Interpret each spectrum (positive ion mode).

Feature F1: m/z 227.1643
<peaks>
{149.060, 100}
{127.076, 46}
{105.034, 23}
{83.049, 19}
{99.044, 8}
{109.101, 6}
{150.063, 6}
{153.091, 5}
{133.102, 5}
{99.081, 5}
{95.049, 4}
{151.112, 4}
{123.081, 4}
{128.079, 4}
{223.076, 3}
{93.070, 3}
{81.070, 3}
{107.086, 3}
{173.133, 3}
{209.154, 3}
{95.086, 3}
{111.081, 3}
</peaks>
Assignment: Ion C13H23O3+, likely [M+H]+ of C13H22O3; structure open. Much of the strong signal is not assigned to this ion. It comes off at 202 s.

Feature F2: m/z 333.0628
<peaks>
{333.063, 100} <C12H14N4NaO4S+ precursor>
{210.113, 50}
{149.060, 20} <C9H9O2+>
{130.065, 17} <C9H8N+>
{125.096, 11} <C8H13O+>
{109.065, 11} <C7H9O+>
{99.044, 9} <C5H7O2+>
{107.086, 9} <C8H11+>
{111.044, 6} <C6H7O2+>
{111.081, 6} <C7H11O+>
{137.060, 6} <C8H9O2+>
{83.086, 6} <C6H11+>
{81.070, 6} <C6H9+>
{279.195, 6}
{59.050, 5} <C3H7O+>
{151.112, 5}
{299.149, 5}
{145.102, 5}
{107.049, 5} <C7H7O+>
{95.086, 5} <C7H11+>
{93.070, 5} <C7H9+>
{95.049, 5} <C6H7O+>
</peaks>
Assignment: The ion is C12H14N4NaO4S+. Likely class: Benzene and substituted derivatives. This ion alone may not settle the call. (p = 0.98). It comes off at 203 s.

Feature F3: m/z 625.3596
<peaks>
{344.173, 100} <C19H24N2O4+•>
{167.086, 56} <C13H11+>
{468.250, 54} <C26H34N3O5+>
{301.155, 46} <C17H21N2O3+>
{343.166, 36} <C19H23N2O4+>
{469.253, 20}
{180.102, 19} <C10H14NO2+>
{345.177, 17}
{329.150, 15} <C18H21N2O4+>
{285.159, 12} <C17H21N2O2+>
{55.055, 11} <C4H7+>
{593.333, 11} <C33H45N4O6+ loss of CH4O>
{126.092, 10} <C7H12NO+>
{231.113, 10} <C13H15N2O2+>
{83.086, 10} <C6H11+>
{302.158, 8}
{86.097, 8} <C5H12N+>
{289.155, 7} <C16H21N2O3+>
{594.337, 7}
{168.089, 6}
{273.160, 6} <C16H21N2O2+>
{108.081, 5} <C7H10N+>
</peaks>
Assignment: Ion formula probably C34H49N4O7+. (p = 0.59). It comes off at 203 s.

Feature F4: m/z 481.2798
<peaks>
{99.044, 100} <C5H7O2+>
{227.143, 97} <C16H19O+>
{307.169, 88}
{325.180, 75}
{265.159, 55}
{411.253, 51}
{133.102, 51} <C10H13+>
{175.076, 50} <C11H11O2+>
{185.133, 46} <C14H17+>
{445.259, 45} <C26H37O6+ loss of 2 H2O>
{191.107, 42} <C12H15O2+>
{107.086, 42} <C8H11+>
{119.086, 40} <C9H11+>
{127.076, 39} <C7H11O2+>
{149.096, 37} <C10H13O+>
{161.096, 37} <C11H13O+>
{177.091, 37} <C11H13O2+>
{173.096, 37} <C12H13O+>
{121.101, 36} <C9H13+>
{351.232, 36} <C24H31O2+>
{343.191, 34}
{213.128, 34} <C15H17O+>
</peaks>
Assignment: Ion C26H41O8+, likely [M+H]+ of C26H40O8; structure open. (p = 0.83). It comes off at 204 s.

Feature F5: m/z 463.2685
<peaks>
{307.169, 100}
{177.091, 87} <C11H13O2+>
{99.044, 87} <C5H7O2+>
{175.076, 78} <C11H11O2+>
{227.143, 74} <C16H19O+>
{325.180, 70}
{133.102, 66} <C10H13+>
{149.096, 64} <C10H13O+>
{127.076, 63} <C7H11O2+>
{107.086, 59} <C8H11+>
{409.237, 59} <C26H33O4+ loss of 3 H2O>
{135.081, 56} <C9H11O+>
{265.159, 52}
{445.259, 51} <C26H37O6+ loss of H2O>
{427.248, 51} <C26H35O5+ loss of 2 H2O>
{165.091, 50} <C10H13O2+>
{231.138, 50} <C15H19O2+>
{119.086, 47} <C9H11+>
{189.091, 47} <C12H13O2+>
{173.096, 47} <C12H13O+>
{191.107, 45} <C12H15O2+>
{125.096, 43} <C8H13O+>
</peaks>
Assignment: Ion formula probably C26H39O7+. (p = 0.89). It comes off at 203 s.

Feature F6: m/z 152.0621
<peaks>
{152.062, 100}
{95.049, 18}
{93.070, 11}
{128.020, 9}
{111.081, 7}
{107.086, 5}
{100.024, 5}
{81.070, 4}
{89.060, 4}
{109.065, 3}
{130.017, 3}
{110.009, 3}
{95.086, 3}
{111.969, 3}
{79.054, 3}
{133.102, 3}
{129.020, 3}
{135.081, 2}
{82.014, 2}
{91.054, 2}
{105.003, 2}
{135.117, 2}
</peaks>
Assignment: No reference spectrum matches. No formula scored well. Fragments with one fitting formula: 89.060 C4H9O2+. Commonly read as 89.060 (polyethylene glycol unit), though other structures fit. It comes off at 206 s.

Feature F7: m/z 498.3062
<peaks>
{445.259, 100} <C26H37O6+ loss of 2 H2O + NH3>
{227.143, 63} <C16H19O+>
{307.169, 56}
{325.180, 55}
{99.044, 33} <C5H7O2+>
{446.262, 32}
{265.159, 30} <C19H21O+>
{127.076, 24} <C7H11O2+>
{427.248, 24} <C26H35O5+ loss of H9NO3>
{409.238, 24} <C26H33O4+ loss of H11NO4>
{367.191, 23} <C23H27O4+>
{175.076, 23} <C11H11O2+>
{343.190, 22}
{185.133, 22} <C14H17+>
{177.091, 19} <C11H13O2+>
{225.127, 18} <C16H17O+>
{183.117, 17} <C14H15+>
{189.091, 16} <C12H13O2+>
{113.060, 16} <C6H9O2+>
{349.180, 15}
{308.173, 15}
{385.201, 15} <C23H29O5+>
</peaks>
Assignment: Ion C26H44NO8+, likely [M+NH4]+ of C26H40O8; structure open. (p = 0.81). It comes off at 203 s.

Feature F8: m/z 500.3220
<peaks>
{411.253, 100} <C26H35O4+ loss of H11NO4>
{429.264, 53} <C26H37O5+ loss of H9NO3>
{383.258, 37} <C25H35O3+>
{393.243, 37}
{99.044, 35} <C5H7O2+>
{191.143, 33} <C13H19O+>
{369.242, 32} <C24H33O3+>
{309.185, 28}
{387.253, 28} <C24H35O4+>
{351.232, 28} <C24H31O2+>
{412.257, 27}
{233.154, 26} <C15H21O2+>
{133.102, 26} <C10H13+>
{209.154, 23} <C13H21O2+>
{365.248, 21} <C25H33O2+>
{447.274, 20} <C26H39O6+ loss of 2 H2O + NH3>
{107.086, 19} <C8H11+>
{149.096, 17} <C10H13O+>
{245.154, 17} <C16H21O2+>
{351.196, 17}
{430.267, 17}
{227.143, 16} <C16H19O+>
</peaks>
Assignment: Ion C26H46NO8+, likely [M+NH4]+ of C26H42O8; structure open. (p = 0.81). It comes off at 205 s.

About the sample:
Source: Homo sapiens
Mass spectrometer: Q Exactive
Study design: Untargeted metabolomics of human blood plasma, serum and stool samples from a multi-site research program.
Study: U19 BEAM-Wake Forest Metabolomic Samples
